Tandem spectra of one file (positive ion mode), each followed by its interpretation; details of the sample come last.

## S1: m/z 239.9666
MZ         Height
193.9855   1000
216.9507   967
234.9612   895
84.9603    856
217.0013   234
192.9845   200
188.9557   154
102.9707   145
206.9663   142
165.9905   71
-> Likely inorganic or metal-containing ion. (p = 0.80). It comes off at 0.5 min.

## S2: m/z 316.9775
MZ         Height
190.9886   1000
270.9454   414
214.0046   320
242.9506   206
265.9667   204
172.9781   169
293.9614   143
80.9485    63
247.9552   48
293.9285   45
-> Likely inorganic or metal-containing ion. (p = 0.80). It comes off at 0.7 min.

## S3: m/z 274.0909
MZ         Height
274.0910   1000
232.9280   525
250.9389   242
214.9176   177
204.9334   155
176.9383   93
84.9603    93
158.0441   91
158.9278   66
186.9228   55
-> Likely inorganic or metal-containing ion. (p = 0.80). It comes off at 0.9 min.

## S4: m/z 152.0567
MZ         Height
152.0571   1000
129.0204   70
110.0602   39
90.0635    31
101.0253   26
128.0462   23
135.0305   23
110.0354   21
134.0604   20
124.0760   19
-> Ion formula C5H6N5O+; adduct and structure open. It comes off at 1.0 min.

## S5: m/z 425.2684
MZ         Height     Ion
109.1015   1000       C8H13+
159.0805   116        C11H11O+
105.0702   107        C8H9+
135.0805   104        C9H11O+
81.0705    91         C6H9+
119.0856   91         C9H11+
95.0497    89         C6H7O+
143.0856   53         C11H11+
179.1066   53         C11H15O2+
145.1013   53         C11H13+
-> [M+H]+ of C27H36O4; a weak lead is Apo-10a(2)-fucoxanthinal, CC(C=CC=O)=CC=CC=C(C)C=CC=C(C)C(=O)CC12OC1(C)CC(O)CC2(C)C or something close to it. Class: Prenol lipids. (p = 0.51). It comes off at 10.0 min.
Candidates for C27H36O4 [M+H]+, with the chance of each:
  Apo-10a(2)-fucoxanthinal, CC(C=CC=O)=CC=CC=C(C)C=CC=C(C)C(=O)CC12OC1(C)CC(O)CC2(C)C (0.40)
  CC(C=CC=O)=CC=CC=C(C)C=CC=C(C)C(=O)CC(=O)C1(C)CC(O)CC1(C)C (in silico) (0.05)
  other (0.55)

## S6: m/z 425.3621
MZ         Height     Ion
155.0703   1000       C8H11O3+
81.0705    653        C6H9+
85.1018    648        C6H13+
127.0755   224        C7H11O2+
365.1935   181
109.0651   179        C7H9O+
173.0805   85         C8H13O4+
281.1363   62
89.0602    36
79.0550    35
-> C26H49O4+; most likely C26H48O4 as [M+H]+. No structure assigned. (p = 0.99). It comes off at 10.7 min.
Candidates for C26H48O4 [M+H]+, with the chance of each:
  DINCH, CC(C)CCCCCCOC(=O)C1CCCCC1C(=O)OCCCCCCC(C)C (0.30)
  dinonyl cyclohexane-1,2-dicarboxylate, CCCCCCCCCOC(=O)C1CCCCC1C(=O)OCCCCCCCCC (0.04)
  other (0.66)

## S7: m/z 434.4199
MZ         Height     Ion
103.0758   1000       C5H11O2+
165.1121   403        C7H17O4+
89.0602    293
85.1017    131        C6H13+
133.0862   129
417.3910   84
147.1015   77         C7H15O3+
97.1016    55         C7H13+
83.0859    29
-> [M+NH4]+ of C25H52O4; a weak lead is 1-[2-[2-(2-methoxyethoxy)ethoxy]ethoxy]octadecane, CCCCCCCCCCCCCCCCCCOCCOCCOCCOC or something close to it. (p = 0.65). It comes off at 10.8 min.
Candidates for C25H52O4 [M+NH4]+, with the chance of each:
  1-[2-[2-(2-methoxyethoxy)ethoxy]ethoxy]octadecane, CCCCCCCCCCCCCCCCCCOCCOCCOCCOC (0.65)
  other (0.35)

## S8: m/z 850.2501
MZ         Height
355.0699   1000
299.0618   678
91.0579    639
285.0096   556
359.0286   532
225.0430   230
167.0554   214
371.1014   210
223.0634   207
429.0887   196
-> Likely siloxane background ion. (p = 0.95). It comes off at 11.1 min.

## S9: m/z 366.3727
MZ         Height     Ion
366.3727   1000       precursor
97.1016    668        C7H13+
83.0861    649        C6H11+
95.0860    478        C7H11+
349.3465   477        C24H45O+ loss of NH3
81.0705    404        C6H9+
135.1169   371        C10H15+
331.3359   363        C24H43+ loss of H2O + NH3
121.1014   318        C9H13+
109.1015   306        C8H13+
-> C24H48NO+; most likely C24H47NO as [M+H]+. No structure assigned. (p = 0.93). It comes off at 11.1 min.

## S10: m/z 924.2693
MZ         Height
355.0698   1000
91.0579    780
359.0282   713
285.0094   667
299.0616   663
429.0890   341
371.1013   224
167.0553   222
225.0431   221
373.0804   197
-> Likely siloxane background ion. (p = 0.95). It comes off at 12.7 min.

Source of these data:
Source given for the study: environmental samples
Acquired on: Q Exactive
Preparation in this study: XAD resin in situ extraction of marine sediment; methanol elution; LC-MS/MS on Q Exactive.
Study design: Marine sediment was sampled with XAD resin used for in situ extraction of metabolites, and analysed by LC-MS/MS. Runs include sediment extracts, blanks, process controls and a QC.
Extract: XAD resin in situ extraction
Material: marine sediment
Title: LC-MS/MS of XAD in situ extraction of marine sediment
Accession: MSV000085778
